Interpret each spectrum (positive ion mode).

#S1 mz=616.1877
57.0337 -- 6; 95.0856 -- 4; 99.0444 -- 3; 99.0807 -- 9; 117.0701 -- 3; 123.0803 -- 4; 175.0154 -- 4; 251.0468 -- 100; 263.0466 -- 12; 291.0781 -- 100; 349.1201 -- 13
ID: Tentatively CC(COP(=O)(Oc1ccccc1)Oc1ccccc1)OC(C)COP(=O)(Oc1ccccc1)Oc1ccccc1 or a related isomer (C30H32O9P2, [M+NH4]+). Class: Organic phosphoric acids and derivatives. Elutes at 589 s.
Candidates for C30H32O9P2 [M+NH4]+, with the chance of each: 11% CC(COP(=O)(Oc1ccccc1)Oc1ccccc1)OC(C)COP(=O)(Oc1ccccc1)Oc1ccccc1; 8% O=P(OCCCOCCCOP(=O)(Oc1ccccc1)Oc1ccccc1)(Oc1ccccc1)Oc1ccccc1 (in silico); 7% CC(COCC(C)OP(=O)(Oc1ccccc1)Oc1ccccc1)OP(=O)(Oc1ccccc1)Oc1ccccc1 (in silico); 74% other
Peak formulas, by exact mass: m/z 57.0337 C3H5O+; m/z 99.0807 C6H11O+; m/z 175.0154 C6H8O4P+; m/z 251.0468 C12H12O4P+; m/z 263.0466 C13H12O4P+; m/z 291.0781 C15H16O4P+; m/z 349.1201 C18H22O5P+

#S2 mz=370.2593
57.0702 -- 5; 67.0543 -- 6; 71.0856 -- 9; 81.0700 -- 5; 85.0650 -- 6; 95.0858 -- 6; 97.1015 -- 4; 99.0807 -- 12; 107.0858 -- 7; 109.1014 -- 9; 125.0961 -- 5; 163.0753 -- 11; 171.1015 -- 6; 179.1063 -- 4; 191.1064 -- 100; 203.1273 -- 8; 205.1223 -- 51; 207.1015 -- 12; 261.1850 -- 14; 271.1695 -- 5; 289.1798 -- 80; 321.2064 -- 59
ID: Likely formula C20H32O5 ([M+NH4]+, ion C20H36NO5+). Elutes at 590 s.
Peak formulas, by exact mass: m/z 57.0702 C4H9+; m/z 67.0543 C5H7+; m/z 71.0856 C5H11+; m/z 81.0700 C6H9+; m/z 85.0650 C5H9O+; m/z 95.0858 C7H11+; m/z 97.1015 C7H13+; m/z 99.0807 C6H11O+; m/z 107.0858 C8H11+; m/z 109.1014 C8H13+; m/z 125.0961 C8H13O+; m/z 163.0753 C10H11O2+; m/z 171.1015 C9H15O3+; m/z 179.1063 C11H15O2+; m/z 191.1064 C12H15O2+; m/z 203.1273 C10H19O4+; m/z 261.1850 C17H25O2+; m/z 271.1695 C18H23O2+; m/z 289.1798 C18H25O3+; m/z 321.2064 C19H29O4+

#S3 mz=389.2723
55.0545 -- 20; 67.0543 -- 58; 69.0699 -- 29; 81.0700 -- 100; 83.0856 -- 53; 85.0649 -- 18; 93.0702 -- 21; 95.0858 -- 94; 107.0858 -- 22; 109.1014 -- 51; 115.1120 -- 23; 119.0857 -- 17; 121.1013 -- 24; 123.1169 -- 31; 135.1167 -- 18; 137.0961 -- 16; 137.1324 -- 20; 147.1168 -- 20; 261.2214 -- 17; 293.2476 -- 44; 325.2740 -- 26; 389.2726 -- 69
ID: Ranked ion formulas (unconfirmed): C21H41O4S+ (score 0.54, explains 100%). If right, neutral C21H40O4S, [M+H]+. Assuming C21H41O4S+: peaks explained: 325.2740 C20H37O3+, 293.2476 C19H33O2+, 261.2214 C18H29O+, 147.1168 C11H15+, 137.1324 C10H17+, 137.0961 C9H13O+, 135.1167 C10H15+, 123.1169 C9H15+, 121.1013 C9H13+, 119.0857 C9H11+, 115.1120 C7H15O+, 109.1014 C8H13+, 107.0858 C8H11+, 95.0858 C7H11+, 93.0702 C7H9+, 85.0649 C5H9O+, 83.0856 C6H11+, 81.0700 C6H9+, 69.0699 C5H9+, 67.0543 C5H7+, 55.0545 C4H7+. Elutes at 593 s.

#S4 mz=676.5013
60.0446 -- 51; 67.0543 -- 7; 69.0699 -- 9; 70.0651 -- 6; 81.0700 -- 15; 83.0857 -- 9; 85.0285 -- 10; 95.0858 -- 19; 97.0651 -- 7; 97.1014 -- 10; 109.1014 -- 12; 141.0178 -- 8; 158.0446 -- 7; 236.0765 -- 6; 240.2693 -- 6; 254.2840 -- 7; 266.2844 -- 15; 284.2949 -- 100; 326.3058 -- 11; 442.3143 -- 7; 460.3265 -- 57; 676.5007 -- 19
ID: Likely formula C36H69NO10 ([M+H]+, ion C36H70NO10+). Elutes at 594 s.
Peak formulas, by exact mass: m/z 60.0446 C2H6NO+; m/z 67.0543 C5H7+; m/z 69.0699 C5H9+; m/z 70.0651 C4H8N+; m/z 81.0700 C6H9+; m/z 83.0857 C6H11+; m/z 85.0285 C4H5O2+; m/z 95.0858 C7H11+; m/z 97.0651 C6H9O+; m/z 97.1014 C7H13+; m/z 109.1014 C8H13+; m/z 141.0178 C6H5O4+; m/z 158.0446 C6H8NO4+; m/z 236.0765 C8H14NO7+; m/z 240.2693 C16H34N+; m/z 254.2840 C17H36N+; m/z 266.2844 C18H36N+; m/z 284.2949 C18H38NO+; m/z 326.3058 C20H40NO2+; m/z 460.3265 C24H46NO7+; m/z 676.5007 precursor

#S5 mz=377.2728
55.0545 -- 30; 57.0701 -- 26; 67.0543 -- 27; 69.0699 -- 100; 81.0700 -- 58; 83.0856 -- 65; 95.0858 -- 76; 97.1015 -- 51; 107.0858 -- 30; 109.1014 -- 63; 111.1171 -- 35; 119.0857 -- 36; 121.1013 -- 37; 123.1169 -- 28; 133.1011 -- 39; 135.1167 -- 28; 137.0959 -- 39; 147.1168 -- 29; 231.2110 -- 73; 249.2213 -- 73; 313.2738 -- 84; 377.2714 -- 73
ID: Ranked ion formulas (unconfirmed): C20H41O4S+ (score 0.89, explains 100%). If right, neutral C20H40O4S, [M+H]+. Assuming C20H41O4S+: peaks explained: 313.2738 C19H37O3+, 249.2213 C17H29O+, 231.2110 C17H27+, 147.1168 C11H15+, 137.0959 C9H13O+, 135.1167 C10H15+, 133.1011 C10H13+, 123.1169 C9H15+, 121.1013 C9H13+, 119.0857 C9H11+, 111.1171 C8H15+, 109.1014 C8H13+, 107.0858 C8H11+, 97.1015 C7H13+, 95.0858 C7H11+, 83.0856 C6H11+, 81.0700 C6H9+, 69.0699 C5H9+, 67.0543 C5H7+, 57.0701 C4H9+, 55.0545 C4H7+. Elutes at 595 s.

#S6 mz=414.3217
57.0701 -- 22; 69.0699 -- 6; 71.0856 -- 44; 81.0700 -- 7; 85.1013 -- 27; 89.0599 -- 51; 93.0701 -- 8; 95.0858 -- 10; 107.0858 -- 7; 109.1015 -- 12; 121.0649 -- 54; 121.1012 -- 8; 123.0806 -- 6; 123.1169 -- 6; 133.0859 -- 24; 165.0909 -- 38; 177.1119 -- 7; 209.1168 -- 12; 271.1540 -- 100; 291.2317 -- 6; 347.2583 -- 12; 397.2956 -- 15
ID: Tentatively nonoxynol 4, CCCCCCCCCc1ccc(OCCOCCOCCOCCO)cc1 or a related isomer (C23H40O5, [M+NH4]+). Elutes at 603 s.
Candidates for C23H40O5 [M+NH4]+, with the chance of each: 30% CCCCCCC(C)(C)c1ccc(OCCOCCOCCOCCO)cc1; 19% nonoxynol 4, CCCCCCCCCc1ccc(OCCOCCOCCOCCO)cc1; 51% other
Peak formulas, by exact mass: m/z 57.0701 C4H9+; m/z 69.0699 C5H9+; m/z 71.0856 C5H11+; m/z 81.0700 C6H9+; m/z 85.1013 C6H13+; m/z 93.0701 C7H9+; m/z 95.0858 C7H11+; m/z 107.0858 C8H11+; m/z 109.1015 C8H13+; m/z 121.0649 C8H9O+; m/z 121.1012 C9H13+; m/z 123.1169 C9H15+; m/z 165.0909 C10H13O2+; m/z 209.1168 C12H17O3+; m/z 271.1540 C14H23O5+; m/z 347.2583 C22H35O3+; m/z 397.2956 C23H41O5+

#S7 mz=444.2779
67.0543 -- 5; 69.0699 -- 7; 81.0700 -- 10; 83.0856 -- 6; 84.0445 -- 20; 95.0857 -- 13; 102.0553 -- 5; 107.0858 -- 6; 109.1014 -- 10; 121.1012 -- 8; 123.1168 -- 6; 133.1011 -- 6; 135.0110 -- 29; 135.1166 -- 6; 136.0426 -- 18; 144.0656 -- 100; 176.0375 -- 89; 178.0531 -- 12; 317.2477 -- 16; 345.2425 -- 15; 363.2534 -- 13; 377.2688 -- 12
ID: Ranked ion formulas (unconfirmed): C23H42NO5S+ (score 0.84, explains 100%). Assuming C23H42NO5S+: peaks explained: 377.2688 C23H37O4+, 363.2534 C22H35O4+, 345.2425 C22H33O3+, 317.2477 C21H33O2+, 178.0531 C6H12NO3S+, 176.0375 C6H10NO3S+, 144.0656 C6H10NO3+, 136.0426 C4H10NO2S+, 135.1166 C10H15+, 135.0110 C4H7O3S+, 133.1011 C10H13+, 123.1168 C9H15+, 121.1012 C9H13+, 109.1014 C8H13+, 107.0858 C8H11+, 102.0553 C4H8NO2+, 95.0857 C7H11+, 84.0445 C4H6NO+, 83.0856 C6H11+, 81.0700 C6H9+, 69.0699 C5H9+, 67.0543 C5H7+. Elutes at 604 s.

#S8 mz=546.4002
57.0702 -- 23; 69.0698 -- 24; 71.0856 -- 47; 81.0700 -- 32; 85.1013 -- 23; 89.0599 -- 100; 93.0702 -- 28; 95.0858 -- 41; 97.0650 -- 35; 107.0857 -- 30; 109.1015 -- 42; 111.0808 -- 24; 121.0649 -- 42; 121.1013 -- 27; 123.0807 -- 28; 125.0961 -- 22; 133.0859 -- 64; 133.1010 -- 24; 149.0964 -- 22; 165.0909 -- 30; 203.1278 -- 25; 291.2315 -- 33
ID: Ion formula probably C29H56NO8+. Elutes at 607 s.
Candidates for C29H52O8 [M+NH4]+, with the chance of each: 19% CCCCCCCCCc1ccc(OCCOCCOCCOCCOCCOCCOCCO)cc1; 81% other
Peak formulas, by exact mass: m/z 57.0702 C4H9+; m/z 69.0698 C5H9+; m/z 71.0856 C5H11+; m/z 81.0700 C6H9+; m/z 85.1013 C6H13+; m/z 93.0702 C7H9+; m/z 95.0858 C7H11+; m/z 97.0650 C6H9O+; m/z 107.0857 C8H11+; m/z 109.1015 C8H13+; m/z 111.0808 C7H11O+; m/z 121.0649 C8H9O+; m/z 121.1013 C9H13+; m/z 125.0961 C8H13O+; m/z 133.1010 C10H13+; m/z 149.0964 C10H13O+; m/z 165.0909 C10H13O2+; m/z 203.1278 C10H19O4+; m/z 291.2315 C19H31O2+

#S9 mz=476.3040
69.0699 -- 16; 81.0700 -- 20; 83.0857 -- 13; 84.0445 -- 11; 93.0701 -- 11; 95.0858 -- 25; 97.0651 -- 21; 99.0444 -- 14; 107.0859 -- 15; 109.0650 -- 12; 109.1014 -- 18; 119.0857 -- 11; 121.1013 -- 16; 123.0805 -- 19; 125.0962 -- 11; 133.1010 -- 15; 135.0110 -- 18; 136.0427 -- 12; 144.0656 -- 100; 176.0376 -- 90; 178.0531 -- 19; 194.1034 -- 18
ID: Ranked ion formulas (unconfirmed): C24H46NO6S+ (score 0.75, explains 95%). Assuming C24H46NO6S+: assigned ions: 194.1034 C7H16NO5+, 178.0531 C6H12NO3S+, 176.0376 C6H10NO3S+, 144.0656 C6H10NO3+, 136.0427 C4H10NO2S+, 135.0110 C4H7O3S+, 133.1010 C10H13+, 125.0962 C8H13O+, 121.1013 C9H13+, 119.0857 C9H11+, 109.1014 C8H13+, 109.0650 C7H9O+, 107.0859 C8H11+, 99.0444 C5H7O2+, 97.0651 C6H9O+, 95.0858 C7H11+, 93.0701 C7H9+, 84.0445 C4H6NO+, 83.0857 C6H11+, 81.0700 C6H9+, 69.0699 C5H9+. Elutes at 608 s.

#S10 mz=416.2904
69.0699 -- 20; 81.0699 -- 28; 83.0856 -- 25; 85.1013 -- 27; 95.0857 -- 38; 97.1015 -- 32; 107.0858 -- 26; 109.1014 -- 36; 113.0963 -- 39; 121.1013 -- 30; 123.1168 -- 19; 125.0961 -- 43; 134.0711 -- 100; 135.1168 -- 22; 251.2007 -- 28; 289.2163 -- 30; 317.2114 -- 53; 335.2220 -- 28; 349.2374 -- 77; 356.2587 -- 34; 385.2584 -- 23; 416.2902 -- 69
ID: Small ions: 135.1168 C10H15+, 134.0711 C7H8N3+, 125.0961 C8H13O+, 123.1168 C9H15+, 121.1013 C9H13+, 113.0963 C7H13O+, 109.1014 C8H13+, 107.0858 C8H11+, 97.1015 C7H13+, 95.0857 C7H11+, 85.1013 C6H13+, 83.0856 C6H11+, 81.0699 C6H9+, 69.0699 C5H9+. Ranked ion formulas (unconfirmed): C24H38N3O3+ (score 0.10, explains 96%). Elutes at 608 s.

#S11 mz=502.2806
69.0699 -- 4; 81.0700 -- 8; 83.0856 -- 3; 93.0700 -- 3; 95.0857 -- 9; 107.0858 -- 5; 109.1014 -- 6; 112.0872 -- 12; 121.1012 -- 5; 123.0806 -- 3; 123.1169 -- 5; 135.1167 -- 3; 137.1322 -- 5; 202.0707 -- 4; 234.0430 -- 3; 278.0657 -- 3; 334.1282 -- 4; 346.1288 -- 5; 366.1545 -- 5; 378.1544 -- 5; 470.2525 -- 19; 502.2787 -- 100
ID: Likely formula C28H39NO7 ([M+H]+, ion C28H40NO7+). Elutes at 612 s.
Peak formulas, by exact mass: m/z 69.0699 C5H9+; m/z 81.0700 C6H9+; m/z 83.0856 C6H11+; m/z 93.0700 C7H9+; m/z 95.0857 C7H11+; m/z 107.0858 C8H11+; m/z 109.1014 C8H13+; m/z 121.1012 C9H13+; m/z 123.1169 C9H15+; m/z 135.1167 C10H15+; m/z 137.1322 C10H17+; m/z 202.0707 C8H12NO5+; m/z 278.0657 C13H12NO6+; m/z 334.1282 C17H20NO6+; m/z 346.1288 C18H20NO6+; m/z 366.1545 C18H24NO7+; m/z 378.1544 C19H24NO7+; m/z 470.2525 C27H36NO6+; m/z 502.2787 precursor

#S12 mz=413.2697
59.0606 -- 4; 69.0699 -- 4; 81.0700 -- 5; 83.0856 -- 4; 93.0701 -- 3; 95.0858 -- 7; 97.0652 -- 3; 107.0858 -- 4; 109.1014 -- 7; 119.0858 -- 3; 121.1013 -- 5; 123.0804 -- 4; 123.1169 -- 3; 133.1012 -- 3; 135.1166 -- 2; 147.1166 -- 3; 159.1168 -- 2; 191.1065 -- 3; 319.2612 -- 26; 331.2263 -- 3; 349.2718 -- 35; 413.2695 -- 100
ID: Small ions: 159.1168 C12H15+, 147.1166 C11H15+, 135.1166 C10H15+, 133.1012 C10H13+, 123.1169 C9H15+, 121.1013 C9H13+, 119.0858 C9H11+, 109.1014 C8H13+, 107.0858 C8H11+, 97.0652 C6H9O+, 95.0858 C7H11+, 93.0701 C7H9+, 83.0856 C6H11+, 81.0700 C6H9+, 69.0699 C5H9+, 59.0606 C2H7N2+. Elutes at 613 s.

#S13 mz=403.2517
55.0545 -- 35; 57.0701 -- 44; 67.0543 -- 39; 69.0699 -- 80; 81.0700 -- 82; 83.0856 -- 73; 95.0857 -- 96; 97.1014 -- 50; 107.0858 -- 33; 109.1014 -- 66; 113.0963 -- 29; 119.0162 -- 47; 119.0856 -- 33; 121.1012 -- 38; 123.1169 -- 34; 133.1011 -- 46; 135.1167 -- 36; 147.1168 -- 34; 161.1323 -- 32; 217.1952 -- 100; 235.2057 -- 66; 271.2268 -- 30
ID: Small ions: 161.1323 C12H17+, 147.1168 C11H15+, 135.1167 C10H15+, 133.1011 C10H13+, 123.1169 C9H15+, 121.1012 C9H13+, 119.0856 C9H11+, 113.0963 C7H13O+, 109.1014 C8H13+, 107.0858 C8H11+, 97.1014 C7H13+, 95.0857 C7H11+, 83.0856 C6H11+, 81.0700 C6H9+, 69.0699 C5H9+, 67.0543 C5H7+, 57.0701 C4H9+, 55.0545 C4H7+. Ranked ion formulas (unconfirmed): C21H39O5S+ (score 0.43, explains 100%). Elutes at 616 s.

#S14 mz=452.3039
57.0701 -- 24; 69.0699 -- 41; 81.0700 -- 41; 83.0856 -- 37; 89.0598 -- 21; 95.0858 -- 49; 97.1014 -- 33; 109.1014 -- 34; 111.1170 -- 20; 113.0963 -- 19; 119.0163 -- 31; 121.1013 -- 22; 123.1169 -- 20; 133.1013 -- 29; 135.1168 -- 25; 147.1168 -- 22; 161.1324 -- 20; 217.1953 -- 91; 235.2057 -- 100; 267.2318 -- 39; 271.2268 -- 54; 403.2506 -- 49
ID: Likely formula C22H42O6S ([M+NH4]+, ion C22H46NO6S+). Elutes at 618 s.
Peak formulas, by exact mass: m/z 57.0701 C4H9+; m/z 69.0699 C5H9+; m/z 81.0700 C6H9+; m/z 83.0856 C6H11+; m/z 95.0858 C7H11+; m/z 97.1014 C7H13+; m/z 109.1014 C8H13+; m/z 111.1170 C8H15+; m/z 113.0963 C7H13O+; m/z 119.0163 C4H7O2S+; m/z 121.1013 C9H13+; m/z 123.1169 C9H15+; m/z 133.1013 C10H13+; m/z 135.1168 C10H15+; m/z 147.1168 C11H15+; m/z 161.1324 C12H17+; m/z 217.1953 C16H25+; m/z 235.2057 C16H27O+; m/z 267.2318 C17H31O2+; m/z 271.2268 C16H31O3+; m/z 403.2506 C21H39O5S+

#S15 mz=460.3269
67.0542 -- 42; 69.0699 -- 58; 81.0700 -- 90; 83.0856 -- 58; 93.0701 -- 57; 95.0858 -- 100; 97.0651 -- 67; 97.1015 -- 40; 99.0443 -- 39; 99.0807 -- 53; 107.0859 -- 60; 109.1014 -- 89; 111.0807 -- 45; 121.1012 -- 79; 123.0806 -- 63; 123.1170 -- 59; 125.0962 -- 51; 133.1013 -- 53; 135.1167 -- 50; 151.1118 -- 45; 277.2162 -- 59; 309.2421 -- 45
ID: Likely formula C24H42O7 ([M+NH4]+, ion C24H46NO7+). Elutes at 620 s.
Peak formulas, by exact mass: m/z 67.0542 C5H7+; m/z 69.0699 C5H9+; m/z 81.0700 C6H9+; m/z 83.0856 C6H11+; m/z 93.0701 C7H9+; m/z 95.0858 C7H11+; m/z 97.0651 C6H9O+; m/z 97.1015 C7H13+; m/z 99.0443 C5H7O2+; m/z 99.0807 C6H11O+; m/z 107.0859 C8H11+; m/z 109.1014 C8H13+; m/z 111.0807 C7H11O+; m/z 121.1012 C9H13+; m/z 123.1170 C9H15+; m/z 125.0962 C8H13O+; m/z 133.1013 C10H13+; m/z 135.1167 C10H15+; m/z 151.1118 C10H15O+; m/z 309.2421 C19H33O3+

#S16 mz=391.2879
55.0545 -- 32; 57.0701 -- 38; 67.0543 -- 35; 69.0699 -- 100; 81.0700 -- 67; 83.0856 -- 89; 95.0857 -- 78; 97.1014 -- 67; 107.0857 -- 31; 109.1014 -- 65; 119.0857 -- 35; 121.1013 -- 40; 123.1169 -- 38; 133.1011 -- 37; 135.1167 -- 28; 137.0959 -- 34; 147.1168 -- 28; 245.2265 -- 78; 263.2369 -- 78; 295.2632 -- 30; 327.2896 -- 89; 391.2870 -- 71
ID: Small ions: 147.1168 C11H15+, 135.1167 C10H15+, 133.1011 C10H13+, 123.1169 C9H15+, 121.1013 C9H13+, 119.0857 C9H11+, 109.1014 C8H13+, 107.0857 C8H11+, 97.1014 C7H13+, 95.0857 C7H11+, 83.0856 C6H11+, 81.0700 C6H9+, 69.0699 C5H9+, 67.0543 C5H7+, 57.0701 C4H9+, 55.0545 C4H7+. Ranked ion formulas (unconfirmed): C21H43O4S+ (score 0.48, explains 100%). Elutes at 621 s.

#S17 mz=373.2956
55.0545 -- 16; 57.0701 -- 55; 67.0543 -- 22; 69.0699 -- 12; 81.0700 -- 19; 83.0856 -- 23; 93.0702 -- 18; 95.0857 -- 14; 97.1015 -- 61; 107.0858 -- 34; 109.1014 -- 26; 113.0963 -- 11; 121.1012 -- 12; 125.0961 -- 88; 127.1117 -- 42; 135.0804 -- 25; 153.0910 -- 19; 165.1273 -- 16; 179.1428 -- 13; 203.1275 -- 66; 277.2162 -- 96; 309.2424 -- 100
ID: Likely formula C21H40O5 ([M+H]+, ion C21H41O5+). Elutes at 622 s.
Peak formulas, by exact mass: m/z 55.0545 C4H7+; m/z 57.0701 C4H9+; m/z 67.0543 C5H7+; m/z 69.0699 C5H9+; m/z 81.0700 C6H9+; m/z 83.0856 C6H11+; m/z 93.0702 C7H9+; m/z 95.0857 C7H11+; m/z 97.1015 C7H13+; m/z 107.0858 C8H11+; m/z 109.1014 C8H13+; m/z 113.0963 C7H13O+; m/z 121.1012 C9H13+; m/z 125.0961 C8H13O+; m/z 127.1117 C8H15O+; m/z 135.0804 C9H11O+; m/z 153.0910 C9H13O2+; m/z 165.1273 C11H17O+; m/z 179.1428 C12H19O+; m/z 203.1275 C10H19O4+; m/z 277.2162 C18H29O2+; m/z 309.2424 C19H33O3+

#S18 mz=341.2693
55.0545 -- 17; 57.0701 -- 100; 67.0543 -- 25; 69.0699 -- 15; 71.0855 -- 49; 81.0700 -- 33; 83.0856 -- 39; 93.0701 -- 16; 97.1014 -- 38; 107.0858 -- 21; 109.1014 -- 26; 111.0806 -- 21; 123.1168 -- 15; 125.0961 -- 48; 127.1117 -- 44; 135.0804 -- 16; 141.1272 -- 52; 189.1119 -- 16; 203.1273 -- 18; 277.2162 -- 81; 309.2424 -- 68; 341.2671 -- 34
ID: A weak lead: FA 19:2;O2 methyl ester, C20H36O4, [M+H]+. Elutes at 625 s.
Peak formulas, by exact mass: m/z 55.0545 C4H7+; m/z 57.0701 C4H9+; m/z 67.0543 C5H7+; m/z 69.0699 C5H9+; m/z 71.0855 C5H11+; m/z 81.0700 C6H9+; m/z 83.0856 C6H11+; m/z 93.0701 C7H9+; m/z 97.1014 C7H13+; m/z 107.0858 C8H11+; m/z 109.1014 C8H13+; m/z 111.0806 C7H11O+; m/z 123.1168 C9H15+; m/z 125.0961 C8H13O+; m/z 127.1117 C8H15O+; m/z 135.0804 C9H11O+; m/z 141.1272 C9H17O+; m/z 189.1119 C9H17O4+; m/z 203.1273 C10H19O4+; m/z 277.2162 C18H29O2+; m/z 309.2424 C19H33O3+; m/z 341.2671 precursor

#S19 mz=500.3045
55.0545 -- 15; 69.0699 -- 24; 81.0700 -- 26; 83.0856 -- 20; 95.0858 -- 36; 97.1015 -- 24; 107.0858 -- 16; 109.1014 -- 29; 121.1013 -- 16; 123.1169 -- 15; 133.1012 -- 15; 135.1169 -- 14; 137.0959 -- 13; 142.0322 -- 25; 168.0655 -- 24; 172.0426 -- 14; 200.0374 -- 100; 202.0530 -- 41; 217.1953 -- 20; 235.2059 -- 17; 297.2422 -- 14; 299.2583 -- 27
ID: Ion formula probably C26H46NO6S+. Elutes at 625 s.
Peak formulas, by exact mass: m/z 55.0545 C4H7+; m/z 69.0699 C5H9+; m/z 81.0700 C6H9+; m/z 83.0856 C6H11+; m/z 95.0858 C7H11+; m/z 97.1015 C7H13+; m/z 107.0858 C8H11+; m/z 109.1014 C8H13+; m/z 121.1013 C9H13+; m/z 123.1169 C9H15+; m/z 133.1012 C10H13+; m/z 135.1169 C10H15+; m/z 137.0959 C9H13O+; m/z 142.0322 C6H8NOS+; m/z 168.0655 C8H10NO3+; m/z 172.0426 C7H10NO2S+; m/z 200.0374 C8H10NO3S+; m/z 202.0530 C8H12NO3S+; m/z 217.1953 C16H25+; m/z 235.2059 C16H27O+; m/z 297.2422 C18H33O3+; m/z 299.2583 C18H35O3+

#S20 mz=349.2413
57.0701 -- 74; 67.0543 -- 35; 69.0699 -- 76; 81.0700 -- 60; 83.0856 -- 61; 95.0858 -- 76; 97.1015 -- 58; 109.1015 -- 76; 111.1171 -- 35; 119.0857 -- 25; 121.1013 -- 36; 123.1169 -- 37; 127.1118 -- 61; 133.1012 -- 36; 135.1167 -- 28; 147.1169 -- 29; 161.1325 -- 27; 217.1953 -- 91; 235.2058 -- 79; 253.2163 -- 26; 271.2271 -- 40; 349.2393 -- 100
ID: Ranked ion formulas (unconfirmed): C18H37O4S+ (score 0.89, explains 100%). If right, neutral C18H36O4S, [M+H]+. Assuming C18H37O4S+: assigned ions: 271.2271 C16H31O3+, 253.2163 C16H29O2+, 235.2058 C16H27O+, 217.1953 C16H25+, 161.1325 C12H17+, 147.1169 C11H15+, 135.1167 C10H15+, 133.1012 C10H13+, 127.1118 C8H15O+, 123.1169 C9H15+, 121.1013 C9H13+, 119.0857 C9H11+, 111.1171 C8H15+, 109.1015 C8H13+, 97.1015 C7H13+, 95.0858 C7H11+, 83.0856 C6H11+, 81.0700 C6H9+, 69.0699 C5H9+, 67.0543 C5H7+, 57.0701 C4H9+. Elutes at 627 s.

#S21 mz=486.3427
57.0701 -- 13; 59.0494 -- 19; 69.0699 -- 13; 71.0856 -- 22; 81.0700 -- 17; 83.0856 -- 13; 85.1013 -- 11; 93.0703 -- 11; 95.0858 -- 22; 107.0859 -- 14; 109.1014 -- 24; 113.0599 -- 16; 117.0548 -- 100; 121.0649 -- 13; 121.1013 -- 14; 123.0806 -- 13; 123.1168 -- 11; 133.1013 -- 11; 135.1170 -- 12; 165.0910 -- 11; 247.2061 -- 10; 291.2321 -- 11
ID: Likely formula C26H44O7 ([M+NH4]+, ion C26H48NO7+). Elutes at 627 s.
Peak formulas, by exact mass: m/z 57.0701 C4H9+; m/z 59.0494 C3H7O+; m/z 69.0699 C5H9+; m/z 71.0856 C5H11+; m/z 81.0700 C6H9+; m/z 83.0856 C6H11+; m/z 85.1013 C6H13+; m/z 93.0703 C7H9+; m/z 95.0858 C7H11+; m/z 107.0859 C8H11+; m/z 109.1014 C8H13+; m/z 113.0599 C6H9O2+; m/z 117.0548 C5H9O3+; m/z 121.0649 C8H9O+; m/z 121.1013 C9H13+; m/z 123.1168 C9H15+; m/z 133.1013 C10H13+; m/z 135.1170 C10H15+; m/z 165.0910 C10H13O2+; m/z 247.2061 C17H27O+; m/z 291.2321 C19H31O2+

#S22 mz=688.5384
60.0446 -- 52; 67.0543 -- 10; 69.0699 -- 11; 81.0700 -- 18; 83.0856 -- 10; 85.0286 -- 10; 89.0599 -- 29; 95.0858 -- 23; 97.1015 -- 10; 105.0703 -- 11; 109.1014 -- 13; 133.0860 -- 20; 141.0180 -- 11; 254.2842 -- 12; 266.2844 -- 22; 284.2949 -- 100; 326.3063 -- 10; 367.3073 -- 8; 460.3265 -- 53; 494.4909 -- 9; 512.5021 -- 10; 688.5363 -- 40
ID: Tentatively alpha-glucuronyl ceramide, CCCCCCCCCCCCCCCC(O)C(COC1OC(C(=O)O)C(O)C(O)C1O)NC(=O)CCCCCCCCCCCCC or a related isomer (C38H73NO9, [M+H]+). Elutes at 627 s.
Candidates for C38H73NO9 [M+H]+, with the chance of each: 69% alpha-glucuronyl ceramide, CCCCCCCCCCCCCCCC(O)C(COC1OC(C(=O)O)C(O)C(O)C1O)NC(=O)CCCCCCCCCCCCC; 3% CCCCCCCCCCCCCCCC(O)C(NC(=O)CCCCCCCCCCCCC)C(O)C1OC(C(=O)O)C(O)C(O)C1O; 28% other
Peak formulas, by exact mass: m/z 60.0446 C2H6NO+; m/z 67.0543 C5H7+; m/z 69.0699 C5H9+; m/z 81.0700 C6H9+; m/z 83.0856 C6H11+; m/z 85.0286 C4H5O2+; m/z 95.0858 C7H11+; m/z 97.1015 C7H13+; m/z 105.0703 C8H9+; m/z 109.1014 C8H13+; m/z 141.0180 C6H5O4+; m/z 254.2842 C17H36N+; m/z 266.2844 C18H36N+; m/z 284.2949 C18H38NO+; m/z 326.3063 C20H40NO2+; m/z 460.3265 C24H46NO7+; m/z 512.5021 C32H66NO3+; m/z 688.5363 precursor

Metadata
Listed for the study as a whole: environmental samples, Synechococcus
Mass spectrometer: Q Exactive
Material: marine DOM extract with 45 ug/mL algae extract added
Method: positive mode, Q Exactive, MS2 DDA
Study: DOM LCMS Interlab Ring Trial - Lab 2
